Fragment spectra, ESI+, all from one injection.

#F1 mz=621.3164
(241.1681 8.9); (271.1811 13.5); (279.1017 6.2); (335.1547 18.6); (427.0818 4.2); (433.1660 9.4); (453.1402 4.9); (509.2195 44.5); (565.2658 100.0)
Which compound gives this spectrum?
Composition C33H51O7P2+; not identified further. This scan alone may not settle the call. Observed at 4436 s.

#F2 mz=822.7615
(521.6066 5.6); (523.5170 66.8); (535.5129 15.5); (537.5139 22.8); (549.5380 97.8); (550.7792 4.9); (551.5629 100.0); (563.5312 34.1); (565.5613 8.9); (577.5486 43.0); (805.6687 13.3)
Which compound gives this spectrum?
Composition C51H100NO6+; not identified further. This scan alone may not settle the call. Observed at 4438 s.

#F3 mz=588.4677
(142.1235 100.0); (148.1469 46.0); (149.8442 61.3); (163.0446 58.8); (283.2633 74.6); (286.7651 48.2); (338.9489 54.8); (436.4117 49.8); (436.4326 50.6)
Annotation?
Tentative composition C36H62NO5+. This scan alone may not settle the call. Observed at 4439 s.

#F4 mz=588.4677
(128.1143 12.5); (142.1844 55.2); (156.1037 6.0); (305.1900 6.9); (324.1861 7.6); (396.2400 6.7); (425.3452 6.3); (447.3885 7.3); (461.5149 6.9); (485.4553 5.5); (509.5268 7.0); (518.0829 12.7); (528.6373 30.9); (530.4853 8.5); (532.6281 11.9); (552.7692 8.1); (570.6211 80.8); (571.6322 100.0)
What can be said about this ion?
Tentative composition C36H62NO5+. This scan alone may not settle the call. Observed at 4442 s.

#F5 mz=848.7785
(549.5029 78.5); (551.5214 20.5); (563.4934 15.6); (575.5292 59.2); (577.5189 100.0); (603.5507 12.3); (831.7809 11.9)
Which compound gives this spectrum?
Tentative composition C53H102NO6+. Observed at 4447 s.

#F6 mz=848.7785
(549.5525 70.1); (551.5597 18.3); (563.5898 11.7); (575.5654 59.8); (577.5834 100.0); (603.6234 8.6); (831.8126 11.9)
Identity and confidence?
Composition C53H102NO6+; not identified further. Class: Glycerolipids. This scan alone may not settle the call. (p = 0.97). Observed at 4449 s.

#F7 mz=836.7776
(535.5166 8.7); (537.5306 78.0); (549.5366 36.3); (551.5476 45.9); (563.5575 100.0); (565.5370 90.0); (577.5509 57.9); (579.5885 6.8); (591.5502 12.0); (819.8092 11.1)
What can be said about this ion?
Composition C52H102NO6+; not identified further. This scan alone may not settle the call. Observed at 4461 s.

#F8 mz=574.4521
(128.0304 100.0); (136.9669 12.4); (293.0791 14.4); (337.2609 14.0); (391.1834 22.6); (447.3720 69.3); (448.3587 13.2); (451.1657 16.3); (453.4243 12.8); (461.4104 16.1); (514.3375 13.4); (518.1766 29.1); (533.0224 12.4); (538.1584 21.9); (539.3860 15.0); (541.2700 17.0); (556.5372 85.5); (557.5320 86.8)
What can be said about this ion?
Tentative composition C35H60NO5+. Observed at 4467 s.

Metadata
Source: Mus musculus
Acquired on: LTQ Orbitrap Velos
Preparation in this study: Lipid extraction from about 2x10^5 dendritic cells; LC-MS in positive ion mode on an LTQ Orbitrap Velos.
Run details: method: lipidomics, positive mode, LTQ Orbitrap Velos; material: dendritic cells; treatment: West Nile virus wild type (WNV-NY); time: 4 h
Data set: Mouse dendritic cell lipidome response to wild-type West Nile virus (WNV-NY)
